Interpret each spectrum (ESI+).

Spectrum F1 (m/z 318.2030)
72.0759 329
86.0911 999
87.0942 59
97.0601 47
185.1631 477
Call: Ion formula C14H28N3O5+; adduct and structure open. A better scan would help confirm this. Much of the strong signal is not assigned to this ion. It comes off at 1.1 min.

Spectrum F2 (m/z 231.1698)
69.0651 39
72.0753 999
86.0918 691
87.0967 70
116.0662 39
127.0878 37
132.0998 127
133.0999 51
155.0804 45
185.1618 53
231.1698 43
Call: Ion C11H23N2O3+, likely [M+H]+ of C11H22N2O3; structure open. Much of the strong signal is not assigned to this ion. It comes off at 1.5 min.

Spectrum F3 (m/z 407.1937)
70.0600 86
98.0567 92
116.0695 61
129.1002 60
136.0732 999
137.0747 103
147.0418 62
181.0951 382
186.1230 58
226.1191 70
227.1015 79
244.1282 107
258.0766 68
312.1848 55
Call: Tentatively Tyr-Gln-Pro, NC(=O)CCC(NC(=O)C(N)Cc1ccc(O)cc1)C(=O)N1CCCC1C(=O)O or a related isomer (C19H26N4O6, [M+H]+). Likely class: Carboxylic acids and derivatives. It comes off at 1.5 min.
Peak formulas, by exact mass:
258.0766: C14H12NO4+
244.1282: C10H18N3O4+
227.1015: C10H15N2O4+
226.1191: C10H16N3O3+
186.1230: C8H16N3O2+
181.0951: C9H13N2O2+
116.0695: C5H10NO2+
Possible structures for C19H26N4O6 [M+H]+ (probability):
Tyr-Gln-Pro, NC(=O)CCC(NC(=O)C(N)Cc1ccc(O)cc1)C(=O)N1CCCC1C(=O)O: 0.55
not listed: 0.45

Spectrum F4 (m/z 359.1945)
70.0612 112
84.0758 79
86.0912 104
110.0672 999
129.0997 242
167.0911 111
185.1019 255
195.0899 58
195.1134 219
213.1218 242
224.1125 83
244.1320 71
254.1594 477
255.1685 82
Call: Tentative composition C20H27N2O4+. This spectrum alone may not be enough to confirm it. It comes off at 1.5 min.

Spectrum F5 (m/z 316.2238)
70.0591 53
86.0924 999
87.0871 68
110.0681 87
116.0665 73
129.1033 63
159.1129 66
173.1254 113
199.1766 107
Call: Ion formula C15H30N3O4+; adduct and structure open. A better scan would help confirm this. Much of the strong signal is not assigned to this ion. It comes off at 3.1 min.

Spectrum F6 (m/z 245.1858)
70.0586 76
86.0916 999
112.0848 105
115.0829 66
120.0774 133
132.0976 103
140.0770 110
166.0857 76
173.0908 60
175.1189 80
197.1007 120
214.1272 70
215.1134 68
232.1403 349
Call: Tentative composition C12H25N2O3+. Much of the strong signal is not assigned to this ion. It comes off at 3.1 min.

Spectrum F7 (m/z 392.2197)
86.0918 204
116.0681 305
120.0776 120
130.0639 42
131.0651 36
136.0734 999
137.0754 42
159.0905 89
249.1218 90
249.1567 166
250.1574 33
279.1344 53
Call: Tentatively Ile-Tyr-Pro, CCC(C)C(N)C(=O)NC(Cc1ccc(O)cc1)C(=O)N1CCCC1C(=O)O or a related isomer (C20H29N3O5, [M+H]+). Likely class: Carboxylic acids and derivatives. It comes off at 3.3 min.
Peak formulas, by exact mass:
279.1344: C14H19N2O4+
249.1218: C13H17N2O3+
159.0905: C10H11N2+
130.0639: C9H8N+
Possible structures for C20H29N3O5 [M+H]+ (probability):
Leu-Tyr-Pro, CC(C)CC(N)C(=O)NC(Cc1ccc(O)cc1)C(=O)N1CCCC1C(=O)O: 0.06
Ile-Tyr-Pro, CCC(C)C(N)C(=O)NC(Cc1ccc(O)cc1)C(=O)N1CCCC1C(=O)O: 0.04
not listed: 0.90

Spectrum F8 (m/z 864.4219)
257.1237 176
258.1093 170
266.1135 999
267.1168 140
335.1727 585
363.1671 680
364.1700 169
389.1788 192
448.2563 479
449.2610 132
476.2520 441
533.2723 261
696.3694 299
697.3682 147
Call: Tentative composition C37H58N11O13+. It comes off at 3.4 min.
Possible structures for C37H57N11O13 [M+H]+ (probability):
CCC(C)C(NC(=O)C1CCCN1C(=O)C1CCCN1C(=O)CNC(=O)C1CCC(=O)N1)C(=O)NCC(=O)NCC(=O)NC(CCC(N)=O)C(=O)NC(CCC(N)=O)C(=O)O (in silico): 0.07
CC(C)CC(NC(=O)C1CCCN1C(=O)C1CCCN1C(=O)CNC(=O)C1CCC(=O)N1)C(=O)NCC(=O)NCC(=O)NC(CCC(N)=O)C(=O)NC(CCC(N)=O)C(=O)O (in silico): 0.03
not listed: 0.90

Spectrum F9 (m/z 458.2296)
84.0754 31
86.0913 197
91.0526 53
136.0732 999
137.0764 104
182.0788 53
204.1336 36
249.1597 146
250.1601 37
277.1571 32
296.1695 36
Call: Ion C24H32N3O6+, likely [M+H]+ of C24H31N3O6; structure open. A better scan would help confirm this. It comes off at 3.5 min.
Peak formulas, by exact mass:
249.1597: C14H21N2O2+
91.0526: C7H7+
Possible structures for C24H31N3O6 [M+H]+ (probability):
Tyr-Leu-Tyr, CC(C)CC(NC(=O)C(N)Cc1ccc(O)cc1)C(=O)NC(Cc1ccc(O)cc1)C(=O)O: 0.30
not listed: 0.70

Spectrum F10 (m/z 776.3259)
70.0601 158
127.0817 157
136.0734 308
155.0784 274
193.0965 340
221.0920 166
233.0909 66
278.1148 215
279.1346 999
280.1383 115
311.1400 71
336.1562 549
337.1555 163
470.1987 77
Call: Ion C38H46N7O11+, likely [M+H]+ of C38H45N7O11; structure open. It comes off at 3.6 min.
Peak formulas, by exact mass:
233.0909: C12H13N2O3+
221.0920: C11H13N2O3+
193.0965: C10H13N2O2+
Possible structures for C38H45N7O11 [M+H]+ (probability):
NCC(=O)NC(Cc1ccc(O)cc1)C(=O)NCC(=O)NC(Cc1ccc(O)cc1)C(=O)NCC(=O)N1CCCC1C(=O)NC(Cc1ccc(O)cc1)C(=O)O (in silico): 0.08
NC(Cc1ccc(O)cc1)C(=O)NCC(=O)NCC(=O)NC(Cc1ccc(O)cc1)C(=O)NCC(=O)N1CCCC1C(=O)NC(Cc1ccc(O)cc1)C(=O)O (in silico): 0.06
not listed: 0.86

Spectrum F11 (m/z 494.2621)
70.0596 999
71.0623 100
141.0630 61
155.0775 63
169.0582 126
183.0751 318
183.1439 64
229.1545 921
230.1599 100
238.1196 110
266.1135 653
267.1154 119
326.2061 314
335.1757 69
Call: Ion C23H36N5O7+, likely [M+H]+ of C23H35N5O7; structure open. Likely class: Polypeptides. This ion alone may not settle the call. It comes off at 3.7 min.
Peak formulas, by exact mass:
335.1757: C21H23N2O2+
326.2061: C16H28N3O4+
266.1135: C12H16N3O4+
229.1545: C11H21N2O3+
183.0751: C8H11N2O3+

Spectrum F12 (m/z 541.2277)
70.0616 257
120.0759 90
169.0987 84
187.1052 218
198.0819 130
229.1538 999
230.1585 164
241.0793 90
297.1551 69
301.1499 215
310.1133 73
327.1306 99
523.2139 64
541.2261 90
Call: Ion C24H37N4O8S+, likely [M+H]+ of C24H36N4O8S; structure open. A better scan would help confirm this. It comes off at 3.8 min.
Peak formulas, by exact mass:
541.2261: C24H37N4O8S+ (precursor)
229.1538: C11H21N2O3+
120.0759: C3H10N3O2+
Possible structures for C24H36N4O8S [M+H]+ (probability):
CSCCC(NC(=O)C(CC(C)C)NC(=O)C(Cc1ccc(O)cc1)NC(=O)C(N)CC(=O)O)C(=O)O (in silico): 0.07
CCC(C)C(NC(=O)C(Cc1ccc(O)cc1)NC(=O)C(N)CC(=O)O)C(=O)NC(CCSC)C(=O)O (in silico): 0.06
not listed: 0.87

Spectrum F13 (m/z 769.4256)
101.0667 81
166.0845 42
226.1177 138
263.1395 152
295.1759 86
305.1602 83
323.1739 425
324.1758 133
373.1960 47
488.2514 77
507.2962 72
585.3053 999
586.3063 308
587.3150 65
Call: Ion C38H57N8O9+, likely [M+H]+ of C38H56N8O9; structure open. It comes off at 4.1 min.
Peak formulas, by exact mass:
263.1395: C14H19N2O3+
226.1177: C10H16N3O3+
Possible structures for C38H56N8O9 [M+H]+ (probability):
CCC(C)C(N)C(=O)NC(C)C(=O)N1CCCC1C(=O)N1CCCC1C(=O)NC(CCC(N)=O)C(=O)N1CCCC1C(=O)NC(Cc1ccccc1)C(=O)O (in silico): 0.14
not listed: 0.86

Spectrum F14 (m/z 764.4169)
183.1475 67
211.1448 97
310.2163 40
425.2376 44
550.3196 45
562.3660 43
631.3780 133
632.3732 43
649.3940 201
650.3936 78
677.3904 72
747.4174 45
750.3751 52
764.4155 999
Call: Ion C34H59N7NaO11+, likely [M+Na]+ of C34H59N7O11; structure open. This ion alone may not settle the call. It comes off at 4.2 min.

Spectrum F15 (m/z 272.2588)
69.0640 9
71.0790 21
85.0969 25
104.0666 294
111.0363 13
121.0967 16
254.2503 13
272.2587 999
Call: Ion formula C16H34NO2+; adduct and structure open. A better scan would help confirm this. It comes off at 6.4 min.

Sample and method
Sample origin: Homo sapiens
Mass spectrometer: maXis
Preparation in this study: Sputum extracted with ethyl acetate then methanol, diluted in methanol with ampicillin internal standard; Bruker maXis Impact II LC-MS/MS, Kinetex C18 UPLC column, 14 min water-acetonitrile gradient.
Extract: ethyl acetate and methanol
Method: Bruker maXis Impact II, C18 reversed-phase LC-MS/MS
Material: sputum
Clinical group: cystic fibrosis
Data set: Longitudinal CF Sputum Samples
